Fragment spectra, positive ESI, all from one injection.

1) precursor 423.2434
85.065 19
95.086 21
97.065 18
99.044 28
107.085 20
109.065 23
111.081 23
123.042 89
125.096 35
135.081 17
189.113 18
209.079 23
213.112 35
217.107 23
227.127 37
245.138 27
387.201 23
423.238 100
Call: Tentative composition C19H36NO9+. What was isolated is the M+1 isotope of that ion. Confidence 0.69. tR 3.4 min.

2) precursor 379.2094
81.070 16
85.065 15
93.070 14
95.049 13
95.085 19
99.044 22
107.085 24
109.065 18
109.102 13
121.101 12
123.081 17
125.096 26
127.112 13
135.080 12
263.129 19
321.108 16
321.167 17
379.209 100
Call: Likely formula C21H30O6 ([M+H]+, ion C21H31O6+). Confidence 0.74. tR 3.4 min.
Assigned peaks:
  m/z 81.070 C6H9+
  m/z 85.065 C5H9O+
  m/z 93.070 C7H9+
  m/z 95.049 C6H7O+
  m/z 95.085 C7H11+
  m/z 99.044 C5H7O2+
  m/z 107.085 C8H11+
  m/z 109.065 C7H9O+
  m/z 109.102 C8H13+
  m/z 121.101 C9H13+
  m/z 127.112 C8H15O+
  m/z 135.080 C9H11O+
  m/z 263.129 C15H19O4+
  m/z 379.209 precursor

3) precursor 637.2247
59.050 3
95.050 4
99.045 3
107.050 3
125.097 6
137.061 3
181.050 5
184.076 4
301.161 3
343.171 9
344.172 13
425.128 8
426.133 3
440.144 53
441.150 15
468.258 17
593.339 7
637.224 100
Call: Tentative composition C32H38NaO12+. Class: Furanoid lignans. Confidence 0.83. tR 3.4 min.
Chance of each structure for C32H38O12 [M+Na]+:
  buddlenol C, COc1cc(C(O)C(CO)Oc2c(OC)cc(C3OCC4C(c5cc(OC)c(O)c(OC)c5)OCC34)cc2OC)ccc1O: 0.19
  COc1ccc(C(O)C(CO)Oc2c(OC)cc(C3OCC4C(c5cc(OC)c(O)c(OC)c5)OCC34)cc2OC)cc1O: 0.14
  COc1cc(C(O)C(CO)Oc2c(OC)cc(C3OC(c4cc(OC)c(O)c(OC)c4)C4COCC34)cc2OC)ccc1O: 0.08
  COc1cc(C2OCC3C(c4cc(OC)c(OC(CO)C(O)c5cccc(O)c5OC)c(OC)c4)OCC23)cc(OC)c1O: 0.07
  none of these: 0.52
Assigned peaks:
  m/z 59.050 C3H7O+
  m/z 95.050 C6H7O+
  m/z 99.045 C5H7O2+
  m/z 107.050 C7H7O+
  m/z 137.061 C8H9O2+
  m/z 181.050 C9H9O4+
  m/z 637.224 precursor

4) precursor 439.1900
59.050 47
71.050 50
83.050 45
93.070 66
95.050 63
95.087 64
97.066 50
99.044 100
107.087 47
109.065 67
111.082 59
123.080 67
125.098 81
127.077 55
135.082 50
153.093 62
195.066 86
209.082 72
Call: Tentative composition C20H32NaO9+. Another ion of the same compound would help confirm this. Confidence 0.51. tR 3.4 min.
Assigned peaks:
  m/z 59.050 C3H7O+
  m/z 71.050 C4H7O+
  m/z 83.050 C5H7O+
  m/z 93.070 C7H9+
  m/z 95.050 C6H7O+
  m/z 95.087 C7H11+
  m/z 97.066 C6H9O+
  m/z 99.044 C5H7O2+
  m/z 107.087 C8H11+
  m/z 109.065 C7H9O+
  m/z 195.066 C10H11O4+
  m/z 209.082 C11H13O4+

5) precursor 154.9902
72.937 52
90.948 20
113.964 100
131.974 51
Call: Reads as inorganic or metal-containing ion. Confidence 0.80. tR 3.4 min.

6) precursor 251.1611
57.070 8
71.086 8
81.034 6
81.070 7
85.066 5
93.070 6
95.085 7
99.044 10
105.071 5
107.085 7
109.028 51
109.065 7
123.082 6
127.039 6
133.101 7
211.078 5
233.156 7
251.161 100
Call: Fragments with one fitting formula: 95.085 C7H11+, 85.066 C5H9O+, 81.070 C6H9+, 71.086 C5H11+, 57.070 C4H9+. tR 3.4 min.

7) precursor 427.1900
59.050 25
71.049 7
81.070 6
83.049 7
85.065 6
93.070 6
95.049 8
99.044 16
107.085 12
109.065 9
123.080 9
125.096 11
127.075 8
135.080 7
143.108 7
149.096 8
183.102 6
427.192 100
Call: Fragments with one fitting formula: 107.085 C8H11+, 93.070 C7H9+, 81.070 C6H9+, 59.050 C3H7O+. Ranked ion formulas (unconfirmed): C28H27O4+ 0.26. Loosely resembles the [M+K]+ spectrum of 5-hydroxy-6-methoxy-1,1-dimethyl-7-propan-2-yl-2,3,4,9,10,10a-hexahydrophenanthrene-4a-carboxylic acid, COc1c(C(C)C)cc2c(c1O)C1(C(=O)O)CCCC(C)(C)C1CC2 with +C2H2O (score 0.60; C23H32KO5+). tR 3.4 min.

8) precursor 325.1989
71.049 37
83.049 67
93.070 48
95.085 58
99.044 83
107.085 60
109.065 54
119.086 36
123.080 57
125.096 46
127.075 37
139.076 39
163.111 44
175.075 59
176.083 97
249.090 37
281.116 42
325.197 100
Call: Fragments with one fitting formula: 119.086 C9H11+, 107.085 C8H11+, 95.085 C7H11+, 93.070 C7H9+. Ranked ion formulas (unconfirmed): C18H29O5+ 0.17. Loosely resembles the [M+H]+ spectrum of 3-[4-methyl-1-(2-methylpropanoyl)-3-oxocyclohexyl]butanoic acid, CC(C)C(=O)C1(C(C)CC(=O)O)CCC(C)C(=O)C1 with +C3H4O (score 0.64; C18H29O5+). tR 3.4 min.

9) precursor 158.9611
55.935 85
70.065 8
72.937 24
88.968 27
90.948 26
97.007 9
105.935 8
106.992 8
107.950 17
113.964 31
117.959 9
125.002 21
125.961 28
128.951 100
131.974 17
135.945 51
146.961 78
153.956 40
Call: Reads as inorganic or metal-containing ion. Confidence 0.80. tR 3.5 min.

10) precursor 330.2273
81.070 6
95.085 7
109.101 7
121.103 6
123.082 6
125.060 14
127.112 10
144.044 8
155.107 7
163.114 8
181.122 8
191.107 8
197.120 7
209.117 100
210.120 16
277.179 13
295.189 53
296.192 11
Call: Likely formula C17H28O5 ([M+NH4]+, ion C17H32NO5+). Much of the strong signal is not assigned to this ion. tR 3.5 min.

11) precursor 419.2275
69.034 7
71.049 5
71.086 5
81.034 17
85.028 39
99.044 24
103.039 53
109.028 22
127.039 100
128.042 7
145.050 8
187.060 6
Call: Tentative composition C20H35O9+. Confidence 0.60. tR 3.5 min.
Chance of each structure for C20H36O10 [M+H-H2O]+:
  CCCCCC(CC)OC1OC(COC(=O)CC(C)(O)CC(=O)O)C(O)C(O)C1O: 0.24
  none of these: 0.76
Assigned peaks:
  m/z 69.034 C4H5O+
  m/z 71.049 C4H7O+
  m/z 71.086 C5H11+
  m/z 81.034 C5H5O+
  m/z 85.028 C4H5O2+
  m/z 99.044 C5H7O2+
  m/z 103.039 C4H7O3+
  m/z 109.028 C6H5O2+
  m/z 127.039 C6H7O3+
  m/z 145.050 C6H9O4+
  m/z 187.060 C8H11O5+

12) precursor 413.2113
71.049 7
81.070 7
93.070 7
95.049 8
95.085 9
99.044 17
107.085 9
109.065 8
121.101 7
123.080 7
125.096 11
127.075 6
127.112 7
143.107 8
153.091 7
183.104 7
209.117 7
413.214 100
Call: Likely formula C19H34O8 ([M+Na]+, ion C19H34NaO8+). This scan alone may not settle the call. Confidence 0.72. tR 3.5 min.
Assigned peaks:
  m/z 71.049 C4H7O+
  m/z 81.070 C6H9+
  m/z 93.070 C7H9+
  m/z 95.049 C6H7O+
  m/z 95.085 C7H11+
  m/z 99.044 C5H7O2+
  m/z 107.085 C8H11+
  m/z 109.065 C7H9O+
  m/z 121.101 C9H13+
  m/z 127.075 C7H11O2+
  m/z 127.112 C8H15O+
  m/z 143.107 C8H15O2+
  m/z 153.091 C9H13O2+
  m/z 209.117 C12H17O3+
  m/z 413.214 precursor

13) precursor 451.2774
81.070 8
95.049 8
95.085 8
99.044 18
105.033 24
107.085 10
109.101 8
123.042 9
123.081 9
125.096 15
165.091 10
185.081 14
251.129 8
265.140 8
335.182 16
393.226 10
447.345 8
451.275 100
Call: Fragments with one fitting formula: 109.101 C8H13+, 107.085 C8H11+, 95.085 C7H11+, 81.070 C6H9+. tR 3.5 min.

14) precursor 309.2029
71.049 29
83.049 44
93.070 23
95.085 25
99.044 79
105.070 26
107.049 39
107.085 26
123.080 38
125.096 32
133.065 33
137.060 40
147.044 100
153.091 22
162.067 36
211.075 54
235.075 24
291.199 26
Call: Composition C18H29O4+; not identified further. This scan alone may not settle the call. Confidence 0.91. tR 3.5 min.
Assigned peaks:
  m/z 71.049 C4H7O+
  m/z 83.049 C5H7O+
  m/z 93.070 C7H9+
  m/z 95.085 C7H11+
  m/z 99.044 C5H7O2+
  m/z 105.070 C8H9+
  m/z 107.049 C7H7O+
  m/z 107.085 C8H11+
  m/z 133.065 C9H9O+
  m/z 137.060 C8H9O2+
  m/z 147.044 C9H7O2+
  m/z 153.091 C9H13O2+

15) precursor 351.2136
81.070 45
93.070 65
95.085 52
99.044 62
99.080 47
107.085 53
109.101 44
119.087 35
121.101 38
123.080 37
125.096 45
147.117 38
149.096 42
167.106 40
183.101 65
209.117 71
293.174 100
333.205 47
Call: Precursor loses H2O to 333.205. Ranked ion formulas (unconfirmed): C20H31O5+ 0.77. If C20H31O5+: assigned ions: 333.205 C20H29O4+, 293.174 C17H25O4+, 209.117 C12H17O3+, 183.101 C10H15O3+, 167.106 C10H15O2+, 149.096 C10H13O+, 147.117 C11H15+, 121.101 C9H13+, 109.101 C8H13+, 107.085 C8H11+, 99.080 C6H11O+, 99.044 C5H7O2+, 95.085 C7H11+, 93.070 C7H9+, 81.070 C6H9+. tR 3.5 min.

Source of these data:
Organism or sample type: Homo sapiens
MS platform: Q Exactive
Preparation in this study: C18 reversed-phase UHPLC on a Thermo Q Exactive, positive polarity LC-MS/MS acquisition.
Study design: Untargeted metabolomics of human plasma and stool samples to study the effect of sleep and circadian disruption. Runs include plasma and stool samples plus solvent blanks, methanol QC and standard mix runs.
Material: feces
Method: C18 RP-UHPLC, positive mode, Q Exactive
Title: ONR HumanStudy
